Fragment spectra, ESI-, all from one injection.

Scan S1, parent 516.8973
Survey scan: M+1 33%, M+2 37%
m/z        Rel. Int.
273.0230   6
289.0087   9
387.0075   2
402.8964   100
Reads as inorganic or metal-containing ion. A better scan would help confirm this. (p = 0.78). It comes off at 10.2 min. Collision energy 35.

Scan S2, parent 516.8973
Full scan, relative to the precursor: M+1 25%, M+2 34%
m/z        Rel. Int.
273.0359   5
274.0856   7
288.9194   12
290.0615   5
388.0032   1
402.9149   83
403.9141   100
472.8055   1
Reads as inorganic or metal-containing ion. (p = 0.80). It comes off at 10.2 min. Collision energy 35.

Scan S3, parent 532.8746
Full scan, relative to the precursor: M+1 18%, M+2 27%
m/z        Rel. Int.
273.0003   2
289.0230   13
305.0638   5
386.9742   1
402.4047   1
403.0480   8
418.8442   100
Reads as inorganic or metal-containing ion. A better scan would help confirm this. (p = 0.78). It comes off at 10.2 min. Collision energy 35.

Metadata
Listed for the study as a whole: Petroselinum crispum, blank sample
Instrument: LTQ-FT (Thermo Fisher Scientific)
Sample: treatment: greenhouse grown, 15N labeled; cultivar: Paramount; tissue: shoot; organism: Petroselinum crispum
Study: LC-MS analysis of parsley
Repository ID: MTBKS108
